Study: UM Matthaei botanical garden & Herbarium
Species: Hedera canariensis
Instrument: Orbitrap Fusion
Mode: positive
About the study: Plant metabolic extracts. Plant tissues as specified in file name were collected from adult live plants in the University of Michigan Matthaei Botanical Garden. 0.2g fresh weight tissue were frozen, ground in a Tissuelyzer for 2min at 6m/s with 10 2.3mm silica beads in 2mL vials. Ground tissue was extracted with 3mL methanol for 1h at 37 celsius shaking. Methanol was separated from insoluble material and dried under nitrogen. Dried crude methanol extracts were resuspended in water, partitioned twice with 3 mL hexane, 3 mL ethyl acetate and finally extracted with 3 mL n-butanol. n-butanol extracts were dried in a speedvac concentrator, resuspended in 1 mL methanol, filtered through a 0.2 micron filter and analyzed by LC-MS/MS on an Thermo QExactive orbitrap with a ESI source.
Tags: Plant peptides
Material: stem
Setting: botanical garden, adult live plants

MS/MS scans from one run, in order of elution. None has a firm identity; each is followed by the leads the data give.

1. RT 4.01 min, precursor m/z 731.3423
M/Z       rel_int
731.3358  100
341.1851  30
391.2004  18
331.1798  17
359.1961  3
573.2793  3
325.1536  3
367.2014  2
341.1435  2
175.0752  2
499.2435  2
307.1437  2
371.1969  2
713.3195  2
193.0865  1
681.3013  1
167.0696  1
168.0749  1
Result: No confident formula. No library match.

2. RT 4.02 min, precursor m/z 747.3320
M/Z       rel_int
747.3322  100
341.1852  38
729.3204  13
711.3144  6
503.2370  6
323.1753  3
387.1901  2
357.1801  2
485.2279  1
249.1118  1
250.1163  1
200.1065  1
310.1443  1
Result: Losses from the precursor: H2O to 729.3204. Ranked ion formulas (unconfirmed): C37H51N2O14+, score 0.64. Top candidate: [M+H]+ of C37H50N2O14. Assuming C37H51N2O14+: fragment formulas: 729.3204 C37H49N2O13+, 503.2370 C26H35N2O8+, 387.1901 C21H27N2O5+, 357.1801 C20H25N2O4+, 341.1852 C20H25N2O3+, 323.1753 C20H23N2O2+. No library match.

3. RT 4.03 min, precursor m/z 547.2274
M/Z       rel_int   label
368.1483  100       C21H22NO5+
530.2012  44        C27H32NO10+ (loss of NH3)
547.2305  24        C27H35N2O10+ precursor
350.1380  16        C21H20NO4+
336.1222  10        C20H18NO4+
385.1738  7
167.0700  6         C9H11O3+
158.0967  4
529.2192  3
308.1281  2
367.1663  2
166.0863  2
212.1289  2
188.0706  2
85.0289   2
156.0809  2
353.1867  2
127.0393  1
Result: C27H35N2O10+; most likely C27H34N2O10 as [M+H]+. No structure assigned. (p = 0.84)

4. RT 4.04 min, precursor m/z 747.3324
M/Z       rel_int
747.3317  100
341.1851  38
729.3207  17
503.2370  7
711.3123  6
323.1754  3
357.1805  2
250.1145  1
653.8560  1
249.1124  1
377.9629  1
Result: Losses from the precursor: H2O to 729.3207, 2 H2O to 711.3123. Ranked ion formulas (unconfirmed): C37H51N2O14+, score 0.68. Top candidate: [M+H]+ of C37H50N2O14. Assuming C37H51N2O14+: fragment formulas: 729.3207 C37H49N2O13+, 711.3123 C37H47N2O12+, 503.2370 C26H35N2O8+, 357.1805 C20H25N2O4+, 341.1851 C20H25N2O3+, 323.1754 C20H23N2O2+. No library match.

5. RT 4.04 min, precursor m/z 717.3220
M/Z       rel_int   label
717.3212  100       C36H49N2O13+ precursor
341.1856  16        C20H25N2O3+
311.1740  14
136.0750  7         C8H10NO+
323.1749  7         C20H23N2O2+
699.3106  5         C36H47N2O12+ (loss of H2O)
154.0858  4         C8H12NO2+
179.0697  3         C10H11O3+
305.1655  2
174.0909  2         C11H12NO+
537.2576  2         C30H37N2O7+
188.1075  2         C12H14NO+
240.7321  2
393.1163  2
220.1048  2
128.0527  1
148.1730  1
55.9139   1
Result: Best ion formula, uncertain: C36H49N2O13+. Another ion of the same compound would help confirm this. (p = 0.68)

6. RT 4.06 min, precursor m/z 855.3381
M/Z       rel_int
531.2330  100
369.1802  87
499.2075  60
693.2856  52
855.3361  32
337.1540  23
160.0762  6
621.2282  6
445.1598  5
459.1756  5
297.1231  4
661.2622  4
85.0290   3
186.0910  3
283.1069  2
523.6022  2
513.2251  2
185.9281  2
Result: Losses from the precursor: C6H10O5 to 693.2856, C12H20O10 to 531.2330. No confident formula. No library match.

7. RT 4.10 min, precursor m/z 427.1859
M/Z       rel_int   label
427.1855  100       C23H27N2O6+ precursor
265.0677  23
367.1644  14        C21H23N2O4+ (loss of C2H4O2)
385.1745  9         C21H25N2O5+ (loss of C2H2O)
160.0752  4         C10H10NO+
255.0833  4
335.1388  4         C20H19N2O3+ (loss of C3H8O3)
293.1281  4         C18H17N2O2+
325.1539  4         C19H21N2O3+
166.0858  4         C9H12NO2+
195.0263  3
409.1743  3         C23H25N2O5+ (loss of H2O)
381.1792  3
233.0416  3
353.1479  2
386.2075  2
238.1067  2         C12H16NO4+
307.1436  2         C19H19N2O2+
Result: C23H27N2O6+; most likely C23H26N2O6 as [M+H]+. No structure assigned. (p = 0.92)

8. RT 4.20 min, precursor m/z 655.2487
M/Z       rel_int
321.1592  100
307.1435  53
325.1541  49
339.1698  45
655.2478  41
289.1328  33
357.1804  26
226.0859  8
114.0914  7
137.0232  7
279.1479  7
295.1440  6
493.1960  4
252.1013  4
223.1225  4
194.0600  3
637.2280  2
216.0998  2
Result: Small ions: 114.0914 C6H12NO+. Ranked ion formulas (unconfirmed): C33H39N2O12+, score 0.16. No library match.

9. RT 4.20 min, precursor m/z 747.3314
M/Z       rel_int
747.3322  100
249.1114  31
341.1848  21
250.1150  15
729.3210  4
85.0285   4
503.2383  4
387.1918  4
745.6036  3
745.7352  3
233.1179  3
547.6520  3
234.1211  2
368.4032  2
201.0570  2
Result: Losses from the precursor: H2O to 729.3210. Small ions: 85.0285 C4H5O2+. Ranked ion formulas (unconfirmed): C37H51N2O14+, score 0.20. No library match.

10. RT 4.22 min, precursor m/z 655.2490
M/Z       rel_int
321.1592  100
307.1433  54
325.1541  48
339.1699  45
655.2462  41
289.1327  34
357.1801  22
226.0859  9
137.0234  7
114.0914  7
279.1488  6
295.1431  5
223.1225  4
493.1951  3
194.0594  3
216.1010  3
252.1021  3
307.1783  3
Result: Ranked ion formulas (unconfirmed): C33H39N2O12+, score 0.61. Top candidate: [M+H]+ of C33H38N2O12. Assuming C33H39N2O12+: fragments: 357.1801 C20H25N2O4+, 339.1699 C20H23N2O3+, 325.1541 C19H21N2O3+, 321.1592 C20H21N2O2+, 307.1433 C19H19N2O2+, 295.1431 C18H19N2O2+, 289.1327 C19H17N2O+, 279.1488 C18H19N2O+, 226.0859 C14H12NO2+, 137.0234 C7H5O3+, 114.0914 C6H12NO+. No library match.

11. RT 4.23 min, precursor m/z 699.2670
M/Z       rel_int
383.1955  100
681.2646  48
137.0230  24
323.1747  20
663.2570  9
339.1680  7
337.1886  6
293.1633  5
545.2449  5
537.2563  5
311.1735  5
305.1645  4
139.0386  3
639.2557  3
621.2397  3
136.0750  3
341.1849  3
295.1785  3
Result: Best ion formula, uncertain: C32H44NO16+. The selected precursor is its M+1 isotope peak.

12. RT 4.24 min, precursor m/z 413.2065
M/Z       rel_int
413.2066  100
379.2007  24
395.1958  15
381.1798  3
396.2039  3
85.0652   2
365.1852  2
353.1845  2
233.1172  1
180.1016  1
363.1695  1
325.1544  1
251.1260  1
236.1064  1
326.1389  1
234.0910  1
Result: C23H29N2O5+; most likely C23H28N2O5 as [M+H]+. No structure assigned.

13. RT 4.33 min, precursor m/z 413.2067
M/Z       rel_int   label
413.2066  100       C23H29N2O5+ precursor
379.2010  13
395.1960  10        C23H27N2O4+ (loss of H2O)
310.1426  4         C19H20NO3+
370.1642  3         C21H24NO5+ (loss of C2H5N)
353.1846  3         C21H25N2O3+ (loss of C2H4O2)
381.1809  2         C22H25N2O4+ (loss of CH4O)
385.1744  2         C21H25N2O5+ (loss of C2H4)
396.2040  1         C23H28N2O4+•
85.0652   1         C5H9O+
365.1848  1         C22H25N2O3+ (loss of CH4O2)
335.1754  1         C21H23N2O2+ (loss of C2H6O3)
336.1609  1
318.1489  1
326.1399  1
233.1156  1
Result: C23H29N2O5+; most likely C23H28N2O5 as [M+H]+. No structure assigned. (p = 0.81).
Chance of each structure for C23H28N2O5 [M+H]+: COc1cc2c(cc1OC)C13CC[N+]4([O-])CC(=CCO)C(CC14)C1CCC(=O)N2C13: 13% | not listed: 87%

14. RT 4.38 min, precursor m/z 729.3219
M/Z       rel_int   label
729.3212  100       C37H49N2O13+ precursor
367.2014  12        C22H27N2O3+
369.1798  11        C21H25N2O4+
567.2702  10        C31H39N2O8+
711.3113  8         C37H47N2O12+ (loss of H2O)
323.1746  7         C20H23N2O2+
139.0388  7         C7H7O3+
549.2597  4         C31H37N2O7+
531.2488  4         C31H35N2O6+
341.1863  3         C20H25N2O3+
349.1915  3         C22H25N2O2+
517.2339  2         C30H33N2O6+
348.1827  2         C22H24N2O2+•
183.0655  2         C9H11O4+
529.2519  1         C25H39NO11+•
447.1887  1         C23H29NO8+•
305.1645  1         C20H21N2O+
165.0551  1         C9H9O3+
Result: C37H49N2O13+; most likely C37H48N2O13 as [M+H]+. No structure assigned. (p = 0.72)

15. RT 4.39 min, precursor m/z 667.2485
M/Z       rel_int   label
351.1695  100       C21H23N2O3+
667.2469  67        C34H39N2O12+ precursor
291.1485  30        C19H19N2O+
221.1068  26        C15H13N2+
168.0804  23        C12H10N+
307.1434  22        C19H19N2O2+
163.0387  18        C9H7O3+
513.2223  15        C27H33N2O8+
219.0904  14        C15H11N2+
98.0602   13        C5H8NO+
309.1589  12        C19H21N2O2+
124.0757  9         C7H10NO+
265.1329  8         C17H17N2O+
85.0289   8         C4H5O2+
537.1859  8         C28H29N2O9+
649.2360  7
204.0797  7         C15H10N+
248.1059  7         C17H14NO+
Result: Best ion formula, uncertain: C34H39N2O12+. (p = 0.53)

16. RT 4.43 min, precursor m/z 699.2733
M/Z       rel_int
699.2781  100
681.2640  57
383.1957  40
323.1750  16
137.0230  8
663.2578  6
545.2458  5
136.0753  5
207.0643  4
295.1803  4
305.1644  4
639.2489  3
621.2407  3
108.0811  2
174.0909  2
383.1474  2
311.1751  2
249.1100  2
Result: Losses from the precursor: H2O to 681.2640. Ranked ion formulas (unconfirmed): C36H44FN2O9S+, score 0.81; C35H43N2O13+, score 0.19. Top candidate: [M+H]+ of C36H43FN2O9S. Assuming C36H44FN2O9S+: fragment formulas: 681.2640 C36H42FN2O8S+, 621.2407 C34H38FN2O6S+, 323.1750 C20H23N2O2+, 305.1644 C20H21N2O+, 174.0909 C11H12NO+, 137.0230 C7H5O3+, 136.0753 C8H10NO+. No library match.

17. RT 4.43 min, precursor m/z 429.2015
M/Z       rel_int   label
429.2007  100       C23H29N2O6+ precursor
397.1750  38        C22H25N2O5+ (loss of CH4O)
220.0965  12        C12H14NO3+
261.1228  3         C14H17N2O3+
299.1385  2         C17H19N2O3+
353.1493  2         C20H21N2O4+ (loss of C3H8O2)
369.1805  2         C21H25N2O4+ (loss of C2H4O2)
218.0802  2         C12H12NO3+
210.1122  1
273.1228  1
327.1701  1
178.0855  1
281.2012  1
385.1737  1
Result: Likely Carapanaubine, COC(=O)C1=COC(C)C2CN3CCC4(C(=O)Nc5cc(OC)c(OC)cc54)C3CC12 or a close isomer (C23H28N2O6, [M+H]+). Likely class: Indoles and derivatives. (p = 0.80).
Chance of each structure for C23H28N2O6 [M+H]+: Carapanaubine, COC(=O)C1=COC(C)C2CN3CCC4(C(=O)Nc5cc(OC)c(OC)cc54)C3CC12: 35% | Isomajdine, COC(=O)C1=COC(C)C2CN3CCC4(C(=O)Nc5c4ccc(OC)c5OC)C3CC12: 25% | not listed: 40%

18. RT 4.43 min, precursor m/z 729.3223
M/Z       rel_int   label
729.3213  100       C37H49N2O13+ precursor
367.2003  14        C22H27N2O3+
323.1751  12        C20H23N2O2+
711.3102  10        C37H47N2O12+ (loss of H2O)
567.2680  9         C31H39N2O8+
341.1848  7         C20H25N2O3+
139.0385  7         C7H7O3+
339.2064  6         C21H27N2O2+
369.1797  6         C21H25N2O4+
355.2011  3         C21H27N2O3+
549.2551  3         C28H39NO10+•
136.0754  3         C8H10NO+
573.2768  2         C27H43NO12+•
174.0912  2         C11H12NO+
305.1640  2         C20H21N2O+
693.2983  2
353.1879  2
531.2455  1         C28H37NO9+•
Result: Best ion formula, uncertain: C37H49N2O13+. (p = 0.73)

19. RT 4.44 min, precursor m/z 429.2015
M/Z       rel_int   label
429.2010  100       C23H29N2O6+ precursor
397.1749  38        C22H25N2O5+ (loss of CH4O)
220.0964  13        C12H14NO3+
261.1227  3         C14H17N2O3+
353.1488  2         C20H21N2O4+ (loss of C3H8O2)
369.1808  2         C21H25N2O4+ (loss of C2H4O2)
218.0806  2         C12H12NO3+
299.1382  2         C17H19N2O3+
210.1121  1
273.1221  1
178.0860  1
327.1674  1
385.1755  1
Result: Likely Carapanaubine, COC(=O)C1=COC(C)C2CN3CCC4(C(=O)Nc5cc(OC)c(OC)cc54)C3CC12 or a close isomer (C23H28N2O6, [M+H]+). (p = 0.80).
Chance of each structure for C23H28N2O6 [M+H]+: Carapanaubine, COC(=O)C1=COC(C)C2CN3CCC4(C(=O)Nc5cc(OC)c(OC)cc54)C3CC12: 35% | Isomajdine, COC(=O)C1=COC(C)C2CN3CCC4(C(=O)Nc5c4ccc(OC)c5OC)C3CC12: 25% | not listed: 40%

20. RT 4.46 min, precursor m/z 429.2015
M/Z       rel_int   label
429.2009  100       C23H29N2O6+ precursor
397.1748  38        C22H25N2O5+ (loss of CH4O)
220.0963  12        C12H14NO3+
261.1229  3         C14H17N2O3+
353.1484  2         C20H21N2O4+ (loss of C3H8O2)
369.1802  2         C21H25N2O4+ (loss of C2H4O2)
299.1387  2         C17H19N2O3+
218.0806  1
210.1118  1
178.0854  1
273.1241  1
327.1690  1
325.1184  1
301.1547  1
189.0782  1
Result: Likely Carapanaubine, COC(=O)C1=COC(C)C2CN3CCC4(C(=O)Nc5cc(OC)c(OC)cc54)C3CC12 or a close isomer (C23H28N2O6, [M+H]+). (p = 0.80).
Chance of each structure for C23H28N2O6 [M+H]+: Carapanaubine, COC(=O)C1=COC(C)C2CN3CCC4(C(=O)Nc5cc(OC)c(OC)cc54)C3CC12: 35% | Isomajdine, COC(=O)C1=COC(C)C2CN3CCC4(C(=O)Nc5c4ccc(OC)c5OC)C3CC12: 25% | not listed: 40%

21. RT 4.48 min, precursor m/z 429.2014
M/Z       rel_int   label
429.2008  100       C23H29N2O6+ precursor
397.1748  36        C22H25N2O5+ (loss of CH4O)
220.0963  12        C12H14NO3+
261.1228  3         C14H17N2O3+
353.1489  2         C20H21N2O4+ (loss of C3H8O2)
299.1389  2         C17H19N2O3+
218.0806  1         C12H12NO3+
369.1790  1
210.1122  1
178.0856  1
273.1233  1
Result: Likely Carapanaubine, COC(=O)C1=COC(C)C2CN3CCC4(C(=O)Nc5cc(OC)c(OC)cc54)C3CC12 or a close isomer (C23H28N2O6, [M+H]+). Likely class: Indoles and derivatives. (p = 0.80).
Chance of each structure for C23H28N2O6 [M+H]+: Carapanaubine, COC(=O)C1=COC(C)C2CN3CCC4(C(=O)Nc5cc(OC)c(OC)cc54)C3CC12: 35% | Isomajdine, COC(=O)C1=COC(C)C2CN3CCC4(C(=O)Nc5c4ccc(OC)c5OC)C3CC12: 25% | not listed: 40%

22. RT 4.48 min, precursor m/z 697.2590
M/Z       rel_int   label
381.1801  100       C22H25N2O4+
697.2584  89        C35H41N2O13+ precursor
337.1541  45        C20H21N2O3+
321.1592  44        C20H21N2O2+
198.0911  37        C13H12NO+
251.1174  31        C16H15N2O+
163.0386  26        C9H7O3+
543.2332  21        C28H35N2O9+
339.1696  17        C20H23N2O3+
249.1018  14        C16H13N2O+
679.2509  14        C35H39N2O12+ (loss of H2O)
234.0908  13        C16H12NO+
567.1949  13        C26H33NO13+•
85.0288   13        C4H5O2+
363.1695  12        C22H23N2O3+
98.0603   11        C5H8NO+
483.2126  11        C26H31N2O7+
278.1166  10        C18H16NO2+
Result: Best ion formula, uncertain: C35H41N2O13+. (p = 0.63)

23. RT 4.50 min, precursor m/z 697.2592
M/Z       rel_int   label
381.1801  100       C22H25N2O4+
697.2585  97        C35H41N2O13+ precursor
337.1536  49        C20H21N2O3+
321.1591  38        C20H21N2O2+
198.0910  37        C13H12NO+
251.1174  29        C16H15N2O+
163.0385  26        C9H7O3+
543.2322  19        C28H35N2O9+
363.1696  16        C22H23N2O3+
679.2473  15        C35H39N2O12+ (loss of H2O)
339.1702  14        C20H23N2O3+
249.1017  14        C16H13N2O+
567.1960  11        C29H31N2O10+
295.1437  11        C18H19N2O2+
234.0913  11        C16H12NO+
85.0288   10        C4H5O2+
483.2123  10        C26H31N2O7+
98.0603   9         C5H8NO+
Result: Best ion formula, uncertain: C35H41N2O13+. (p = 0.63)

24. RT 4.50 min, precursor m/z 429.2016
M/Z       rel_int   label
429.2010  100       C23H29N2O6+ precursor
397.1750  37        C22H25N2O5+ (loss of CH4O)
220.0965  12        C12H14NO3+
261.1230  3         C14H17N2O3+
353.1488  2         C20H21N2O4+ (loss of C3H8O2)
369.1795  2         C21H25N2O4+ (loss of C2H4O2)
299.1382  1
178.0862  1
218.0807  1
210.1123  1
273.1225  1
327.1703  1
189.0789  1
Result: Likely Carapanaubine, COC(=O)C1=COC(C)C2CN3CCC4(C(=O)Nc5cc(OC)c(OC)cc54)C3CC12 or a close isomer (C23H28N2O6, [M+H]+). (p = 0.80).
Chance of each structure for C23H28N2O6 [M+H]+: Carapanaubine, COC(=O)C1=COC(C)C2CN3CCC4(C(=O)Nc5cc(OC)c(OC)cc54)C3CC12: 35% | Isomajdine, COC(=O)C1=COC(C)C2CN3CCC4(C(=O)Nc5c4ccc(OC)c5OC)C3CC12: 25% | not listed: 40%

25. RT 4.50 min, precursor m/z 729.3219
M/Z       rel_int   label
729.3214  100       C37H49N2O13+ precursor
369.1805  11        C21H25N2O4+
367.2014  11        C22H27N2O3+
567.2678  9         C31H39N2O8+
323.1751  5         C20H23N2O2+
139.0388  5         C7H7O3+
711.3094  5         C37H47N2O12+ (loss of H2O)
549.2589  4         C31H37N2O7+
349.1896  3         C22H25N2O2+
517.2281  2         C24H37O12+
341.1850  2         C20H25N2O3+
531.2467  2         C31H35N2O6+
348.1826  2         C22H24N2O2+•
529.2557  1
167.0691  1         C9H11O3+
305.1636  1         C20H21N2O+
447.1924  1
85.0286   1         C4H5O2+
Result: C37H49N2O13+; most likely C37H48N2O13 as [M+H]+. No structure assigned. (p = 0.72)
